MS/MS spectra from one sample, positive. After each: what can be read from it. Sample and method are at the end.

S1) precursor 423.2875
peak 69.0699 44 = C5H9+;
peak 89.0592 171;
peak 97.1008 77 = C7H13+;
peak 109.1006 46 = C8H13+;
peak 111.1163 38;
peak 133.0855 124;
peak 239.1468 40;
peak 240.2314 999 = C15H30NO+;
peak 400.1533 48;
peak 418.1630 51
Tentative composition C20H43N2O5S+. (p = 0.58). Retention 7.5 min.
Candidates for C20H42N2O5S [M+H]+, with the chance of each: CCCCCCCCCCCC(=O)NCCC[N+](C)(C)CC(O)CS(=O)(=O)[O-], p=43% | none of these, p=57%

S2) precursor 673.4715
peak 57.0339 336 = C3H5O+;
peak 59.0495 654 = C3H7O+;
peak 73.0280 275 = C3H5O2+;
peak 75.0436 622 = C3H7O2+;
peak 99.0800 232 = C6H11O+;
peak 113.0593 320 = C6H9O2+;
peak 115.0749 999 = C6H11O2+;
peak 117.0905 662 = C6H13O2+;
peak 133.0854 959 = C6H13O3+;
peak 173.1167 547 = C9H17O3+
Ion C33H69O13+, likely [M+H]+ of C33H68O13; structure open. (p = 0.73). Retention 7.6 min.
Candidates for C33H68O13 [M+H]+, with the chance of each: CC(COCC(C)OC(C)COCC(C)OC(C)CO)OCC(O)COCC(C)OCC(C)OC(C)COCC(C)OC(C)CO, p=18% | CC(O)COC(C)COC(C)COC(C)COC(C)COC(C)COC(C)COC(C)COC(C)COC(C)COCC(O)CO (in silico), p=4% | CC(CO)OCC(C)OCC(C)OCC(C)OCC(C)OCC(C)OCC(C)OCC(C)OCC(C)OCC(C)OCC(O)CO (in silico), p=4% | none of these, p=74%

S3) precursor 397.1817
peak 109.1007 45 = C8H13+;
peak 125.0960 88 = C8H13O+;
peak 154.1216 74;
peak 171.1488 80;
peak 189.1119 103 = C9H17O4+;
peak 227.1272 51 = C12H19O4+;
peak 325.1612 84 = C15H26NaO6+ loss of C3H4O2;
peak 379.2185 48;
peak 379.3069 114;
peak 397.1799 999 = precursor
Tentative composition C18H30NaO8+. A better scan would help confirm this. (p = 0.80). Retention 7.7 min.

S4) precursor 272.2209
peak 211.2047 999 = C14H27O+ loss of CH3NO2;
peak 212.2370 34;
peak 241.2341 79;
peak 244.0321 21;
peak 254.1195 49;
peak 254.2109 51 = C15H28NO2+ loss of H2O;
peak 254.2841 59
Ion formula C15H30NO3+; adduct and structure open. A better scan would help confirm this. (p = 0.93). Retention 7.7 min.

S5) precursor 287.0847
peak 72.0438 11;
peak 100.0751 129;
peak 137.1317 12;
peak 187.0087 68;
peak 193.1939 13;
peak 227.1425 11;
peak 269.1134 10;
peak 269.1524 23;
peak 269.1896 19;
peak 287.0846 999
Fragments with one fitting formula: 100.0751 C5H10NO+, 72.0438 C3H6NO+. No formula scored well. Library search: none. Retention 7.7 min.

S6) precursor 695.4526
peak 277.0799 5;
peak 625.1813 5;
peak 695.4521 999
Tentative composition C33H68NaO13+. Another ion of the same compound would help confirm this. Retention 7.7 min.

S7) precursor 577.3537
peak 287.1449 16 = C12H24NaO6+;
peak 345.1868 13 = C15H30NaO7+;
peak 403.2287 8;
peak 505.3328 248 = C24H50NaO9+ loss of C3H4O2;
peak 506.3359 62;
peak 577.3529 999 = precursor
Ion C27H54NaO11+, likely [M+Na]+ of C27H54O11; structure open. (p = 0.87). Retention 7.8 min.
Candidates for C27H54O11 [M+Na]+, with the chance of each: CC(O)COC(C)COC(C)COC(C)COC(C)COC(C)COC(C)COC(C)COCCC(=O)O, p=29% | CCCCCCCCOCCOCCOCCOCCOCCOCCOCCOCCOCCC(=O)O, p=27% | none of these, p=44%

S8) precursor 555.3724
peak 59.0468 75;
peak 59.0498 205 = C3H7O+;
peak 103.0747 134 = C5H11O2+;
peak 117.0904 80 = C6H13O2+;
peak 125.0959 26;
peak 131.0696 999 = C6H11O3+;
peak 175.1331 28;
peak 189.1118 26
Tentative composition C27H55O11+. (p = 0.85). Retention 7.9 min.

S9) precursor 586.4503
peak 59.0495 684 = C3H7O+;
peak 87.0435 202 = C4H7O2+;
peak 89.0592 195 = C4H9O2+;
peak 115.0748 147 = C6H11O2+;
peak 117.0904 999 = C6H13O2+;
peak 131.0699 192 = C6H11O3+;
peak 133.0855 197 = C6H13O3+;
peak 175.1321 283 = C9H19O3+;
peak 225.1841 442 = C14H25O2+;
peak 243.1945 128 = C14H27O3+
Ion C29H64NO10+, likely [M+NH4]+ of C29H60O10; structure open. (p = 0.71). Retention 7.9 min.
Candidates for C29H60O10 [M+NH4]+, with the chance of each: CCOCC(C)OCC(C)OCC(C)OCC(C)OCC(C)OCC(C)OCC(C)OCC(C)OCC(C)O, p=7% | CCOC(C)COC(C)COC(C)COC(C)COC(C)COC(C)COC(C)COC(C)COC(C)CO, p=7% | none of these, p=86%

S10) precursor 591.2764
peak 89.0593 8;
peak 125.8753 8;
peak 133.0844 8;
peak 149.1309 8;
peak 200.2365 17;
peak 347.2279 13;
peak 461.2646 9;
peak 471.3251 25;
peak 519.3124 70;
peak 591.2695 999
Fragments with one fitting formula: 89.0593 C4H9O2+. No formula scored well. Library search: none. Retention 7.9 min.

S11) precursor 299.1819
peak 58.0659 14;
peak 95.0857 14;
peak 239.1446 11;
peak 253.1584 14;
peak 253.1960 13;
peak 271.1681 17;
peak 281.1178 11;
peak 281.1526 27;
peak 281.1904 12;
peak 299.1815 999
No formula scored well. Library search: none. Retention 8.0 min.

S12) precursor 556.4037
peak 59.0467 155;
peak 59.0497 586 = C3H7O+;
peak 97.0646 124 = C6H9O+;
peak 99.0798 59 = C6H11O+;
peak 115.0748 963 = C6H11O2+;
peak 117.0905 999 = C6H13O2+;
peak 135.1008 58 = C6H15O3+;
peak 175.1327 281 = C9H19O3+;
peak 252.2820 49;
peak 370.1519 49
Ion C27H58NO10+, likely [M+NH4]+ of C27H54O10; structure open. (p = 0.86). Retention 8.0 min.

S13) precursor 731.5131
peak 57.0340 339 = C3H5O+;
peak 59.0495 602 = C3H7O+;
peak 73.0281 230 = C3H5O2+;
peak 75.0436 674 = C3H7O2+;
peak 97.0642 232 = C6H9O+;
peak 113.0593 303 = C6H9O2+;
peak 115.0749 999 = C6H11O2+;
peak 117.0905 719 = C6H13O2+;
peak 133.0854 968 = C6H13O3+;
peak 173.1163 574 = C9H17O3+
Ion C36H75O14+, likely [M+H]+ of C36H74O14; structure open. (p = 0.73). Retention 8.1 min.

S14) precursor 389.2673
peak 97.0642 288 = C6H9O+;
peak 109.0644 255 = C7H9O+;
peak 123.0799 94 = C8H11O+;
peak 177.1264 82 = C12H17O+;
peak 317.2230 66;
peak 325.2525 140;
peak 335.2359 480 = C24H31O+ loss of 3 H2O;
peak 353.2463 764 = C24H33O2+ loss of 2 H2O;
peak 371.2572 999 = C24H35O3+ loss of H2O;
peak 389.2636 526 = precursor
Tentatively 12beta-Hydroxy-3-oxochol-4-en-24-oic Acid, CC(CCC(=O)O)C1CCC2C3CCC4=CC(=O)CCC4(C)C3CC(O)C12C or a related isomer (C24H36O4, [M+H]+). Likely class: Steroids and steroid derivatives. (p = 0.51). Retention 8.2 min.
Candidates for C24H36O4 [M+H]+, with the chance of each: 12beta-Hydroxy-3-oxochol-4-en-24-oic Acid, CC(CCC(=O)O)C1CCC2C3CCC4=CC(=O)CCC4(C)C3CC(O)C12C, p=34% | 6beta-Hydroxy-3-oxochol-4-en-24-oic Acid, CC(CCC(=O)O)C1CCC2C3CC(O)C4=CC(=O)CCC4(C)C3CCC12C, p=5% | none of these, p=61%

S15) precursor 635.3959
peak 287.1442 23;
peak 345.1861 40 = C15H30NaO7+;
peak 371.2359 8;
peak 403.2290 20 = C18H36NaO8+;
peak 505.3260 9;
peak 519.3075 8;
peak 563.3774 150 = C29H55O10+ loss of CH5NaO2;
peak 564.3825 20;
peak 577.3536 19 = C27H54NaO11+ loss of C3H6O;
peak 635.3961 999 = precursor
Tentative composition C30H60NaO12+. Another ion of the same compound would help confirm this. (p = 0.75). Retention 8.2 min.

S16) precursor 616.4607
peak 57.0331 66 = C3H5O+;
peak 59.0487 792 = C3H7O+;
peak 89.0594 105 = C4H9O2+ (*COC(C)CO);
peak 99.0798 57 = C6H11O+;
peak 101.0957 67 = C6H13O+;
peak 115.0748 138 = C6H11O2+;
peak 117.0904 999 = C6H13O2+;
peak 133.0855 118 = C6H13O3+;
peak 175.1323 242 = C9H19O3+;
peak 233.1786 84
[M+NH4]+ of C30H62O11, probably PPG (10), CC(O)COC(C)COC(C)COC(C)COC(C)COC(C)COC(C)COC(C)COC(C)COC(C)CO. Likely class: Organooxygen compounds. (p = 0.79). Retention 8.2 min.
Candidates for C30H62O11 [M+NH4]+, with the chance of each: PPG (10), CC(O)COC(C)COC(C)COC(C)COC(C)COC(C)COC(C)COC(C)COC(C)COC(C)CO, p=79% | CC(O)COC(C)COC(C)COC(C)COC(C)COCC(C)OCC(C)OCC(C)OCC(C)OCC(C)O, p=6% | none of these, p=15%

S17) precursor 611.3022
peak 197.0778 122 = C8H14NaO4+;
peak 211.0934 266 = C9H16NaO4+;
peak 213.1113 55 = C11H17O4+;
peak 227.1272 86 = C12H19O4+;
peak 401.2134 32 = C18H34NaO8+;
peak 423.1975 731 = C20H32NaO8+;
peak 424.2011 93;
peak 437.2130 333 = C21H34NaO8+;
peak 438.2164 47;
peak 611.2995 999 = precursor
Tentative composition C29H48NaO12+. Retention 8.2 min.

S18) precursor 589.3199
peak 89.0592 719 = C4H9O2+;
peak 121.0636 294 = C8H9O+;
peak 133.0850 999 = C6H13O3+;
peak 147.0805 534 = C10H11O+;
peak 149.9897 463;
peak 234.1639 309;
peak 381.8624 300;
peak 401.2320 302;
peak 462.9225 315;
peak 515.0021 315
Tentative composition C29H49O12+. Retention 8.2 min.

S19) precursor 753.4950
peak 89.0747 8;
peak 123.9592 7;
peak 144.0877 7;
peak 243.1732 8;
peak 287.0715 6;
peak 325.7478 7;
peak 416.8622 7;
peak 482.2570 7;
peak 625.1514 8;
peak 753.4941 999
Tentative composition C36H74NaO14+. Another ion of the same compound would help confirm this. Retention 8.3 min.

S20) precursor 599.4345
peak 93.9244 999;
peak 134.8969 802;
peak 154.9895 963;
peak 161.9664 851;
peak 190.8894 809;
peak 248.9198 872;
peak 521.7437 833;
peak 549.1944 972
Tentative composition C30H63O11+. A better scan would help confirm this. Retention 8.3 min.

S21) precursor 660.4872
peak 59.0494 408 = C3H7O+;
peak 89.0592 249 = C4H9O2+;
peak 97.1006 108 = C7H13+;
peak 101.0591 87 = C5H9O2+;
peak 103.0748 999 = C5H11O2+;
peak 117.0538 97 = C5H9O3+;
peak 117.0904 350 = C6H13O2+;
peak 133.0853 263 = C6H13O3+;
peak 161.1165 252 = C8H17O3+;
peak 175.1321 99 = C9H19O3+
Tentatively CCCCCCCCOCCCCOCCOCCOCCOCCOCCOCCOCCOCCOCCOCCO or a related isomer (C32H66O12, [M+NH4]+). Likely class: Organooxygen compounds. (p = 0.50). Retention 8.4 min.

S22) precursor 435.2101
peak 95.0855 226 = C7H11+;
peak 109.1010 254 = C8H13+;
peak 121.1011 245 = C9H13+;
peak 135.1171 262 = C10H15+;
peak 149.1328 183 = C11H17+;
peak 155.0672 280 = C6H12NaO3+;
peak 235.0349 258;
peak 335.1212 999 = C12H25NaO7P+;
peak 373.2701 239;
peak 417.2497 329
Ion C18H37NaO8P+, likely [M+Na]+ of C18H37O8P; structure open. Likely class: Organic phosphoric acids and derivatives. A better scan would help confirm this. (p = 0.92). Retention 8.4 min.
Candidates for C18H37O8P [M+Na]+, with the chance of each: bis(2-butoxyethyl) 2-(4-oxobutoxy)ethyl phosphate, CCCCOCCOP(=O)(OCCOCCCC)OCCOCCCC=O, p=23% | none of these, p=77%

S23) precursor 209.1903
peak 85.1007 26 = C6H13+;
peak 95.0849 44 = C7H11+;
peak 100.1116 26;
peak 107.0850 29 = C8H11+;
peak 125.0955 43 = C8H13O+ loss of C6H12;
peak 135.1163 68 = C10H15+ loss of C4H10O;
peak 153.1269 85 = C10H17O+ loss of C4H8;
peak 167.1427 49 = C11H19O+ loss of C3H6;
peak 191.1787 39 = C14H23+ loss of H2O;
peak 209.1893 999 = precursor
Ion formula C14H25O+; adduct and structure open. (p = 1.00). Retention 8.4 min.
Candidates for C14H26O2 [M+H-H2O]+, with the chance of each: 2,4,7,9-Tetramethyl-5-decyne-4,7-diol, CC(C)CC(C)(O)C#CC(C)(O)CC(C)C, p=30% | none of these, p=70%

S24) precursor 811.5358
peak 615.5161 6 = C36H71O7+;
peak 715.1721 6;
peak 811.5347 999 = precursor
Tentative composition C39H80NaO15+. Another ion of the same compound would help confirm this. (p = 0.73). Retention 8.5 min.

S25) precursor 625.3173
peak 189.1114 45 = C9H17O4+;
peak 211.0934 413 = C9H16NaO4+;
peak 212.0964 29;
peak 227.1271 141 = C12H19O4+;
peak 249.1091 30;
peak 415.2307 42 = C21H35O8+;
peak 437.2130 999 = C21H34NaO8+;
peak 438.2166 193;
peak 625.3166 795 = precursor
Tentative composition C30H50NaO12+. Retention 8.5 min.

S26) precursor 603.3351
peak 59.0493 271 = C3H7O+;
peak 89.0591 999 = C4H9O2+;
peak 101.0953 341 = C6H13O+;
peak 103.0377 242 = C4H7O3+;
peak 103.0743 291 = C5H11O2+;
peak 109.1005 231 = C8H13+;
peak 131.1054 314 = C7H15O2+;
peak 145.1210 370 = C8H17O2+;
peak 159.1369 382 = C9H19O2+;
peak 227.1261 285 = C12H19O4+
Tentative composition C30H51O12+. A better scan would help confirm this. (p = 0.84). Retention 8.5 min.

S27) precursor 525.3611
peak 59.0499 22;
peak 101.0592 999 = C5H9O2+;
peak 265.0802 112;
peak 395.1789 109
Tentative composition C26H53O10+. Another ion of the same compound would help confirm this. (p = 0.77). Retention 8.6 min.

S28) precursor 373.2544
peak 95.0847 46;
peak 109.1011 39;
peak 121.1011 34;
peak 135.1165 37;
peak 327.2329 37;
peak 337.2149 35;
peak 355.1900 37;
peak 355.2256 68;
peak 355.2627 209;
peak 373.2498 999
Fragments with one fitting formula: 135.1165 C10H15+, 121.1011 C9H13+, 109.1011 C8H13+, 95.0847 C7H11+. No formula scored well. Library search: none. Retention 8.6 min.

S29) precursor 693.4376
peak 287.1459 26 = C12H24NaO6+;
peak 331.2070 9 = C15H32NaO6+;
peak 345.1871 48 = C15H30NaO7+;
peak 403.2275 25 = C18H36NaO8+;
peak 404.2322 10;
peak 461.2686 17;
peak 519.3134 12;
peak 621.4166 183;
peak 622.4189 65;
peak 693.4374 999 = precursor
Ion C33H66NaO13+, likely [M+Na]+ of C33H66O13; structure open. Another ion of the same compound would help confirm this. (p = 0.80). Retention 8.6 min.

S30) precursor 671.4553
peak 59.0494 296 = C3H7O+;
peak 71.0029 28;
peak 103.0746 136 = C5H11O2+;
peak 115.0741 42 = C6H11O2+;
peak 117.0905 118 = C6H13O2+;
peak 131.0696 999 = C6H11O3+;
peak 214.2101 28;
peak 331.9540 30;
peak 423.3526 29;
peak 554.0101 29
Tentative composition C33H67O13+. Another ion of the same compound would help confirm this. (p = 0.63). Retention 8.7 min.

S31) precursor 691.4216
peak 285.1263 12 = C21H17O+;
peak 343.1696 16;
peak 401.2113 11;
peak 499.1946 7;
peak 500.2003 10;
peak 513.2056 10;
peak 514.2149 11;
peak 619.4002 252 = C30H60NaO11+ loss of C3H4O2;
peak 620.4041 72;
peak 691.4215 999 = precursor
Ion C33H64NaO13+, likely [M+Na]+ of C33H64O13; structure open. Another ion of the same compound would help confirm this. (p = 0.77). Retention 8.8 min.

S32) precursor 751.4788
peak 287.1462 18;
peak 345.1876 25;
peak 385.2173 6;
peak 403.2274 18;
peak 461.2671 11;
peak 519.3083 6;
peak 551.8408 6;
peak 679.4576 168 = C41H64N2O4P+ loss of C3H4O2;
peak 680.4620 59;
peak 751.4791 999 = precursor
Tentative composition C44H68N2O6P+. A better scan would help confirm this. (p = 0.83). Retention 9.0 min.

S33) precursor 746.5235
peak 59.0468 55;
peak 59.0496 117 = C3H7O+;
peak 117.0905 109 = C6H13O2+;
peak 131.0698 999 = C6H11O3+;
peak 156.1505 53;
peak 289.8135 59;
peak 354.7429 60;
peak 364.4256 54;
peak 384.2746 74;
peak 460.3178 57
Ion C36H76NO14+, likely [M+NH4]+ of C36H72O14; structure open. Likely class: Organooxygen compounds. A better scan would help confirm this. (p = 0.88). Retention 9.0 min.
Candidates for C36H72O14 [M+NH4]+, with the chance of each: CC(O)COC(C)COC(C)COC(C)COC(C)COC(C)COC(C)COC(C)COC(C)COC(C)COC(C)COCCC(=O)O, p=13% | none of these, p=87%

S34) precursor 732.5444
peak 59.0468 219;
peak 59.0498 544 = C3H7O+;
peak 99.0803 85 = C6H11O+;
peak 101.0961 82 = C6H13O+;
peak 115.0751 111 = C6H11O2+;
peak 117.0904 999 = C6H13O2+;
peak 175.1319 257 = C9H19O3+;
peak 476.2927 56;
peak 550.3845 54;
peak 669.4182 53
[M+NH4]+ of C36H74O13, probably PPG (12), CC(O)COC(C)COC(C)COC(C)COC(C)COC(C)COC(C)COC(C)COC(C)COC(C)COC(C)COC(C)CO. Likely class: Organooxygen compounds. A better scan would help confirm this. (p = 0.78). Retention 9.0 min.
Candidates for C36H74O13 [M+NH4]+, with the chance of each: PPG (12), CC(O)COC(C)COC(C)COC(C)COC(C)COC(C)COC(C)COC(C)COC(C)COC(C)COC(C)COC(C)CO, p=78% | none of these, p=22%

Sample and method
Source given for the study: environmental samples
MS platform: LTQ Orbitrap Elite
Material: sea spray aerosol on filter
Dataset: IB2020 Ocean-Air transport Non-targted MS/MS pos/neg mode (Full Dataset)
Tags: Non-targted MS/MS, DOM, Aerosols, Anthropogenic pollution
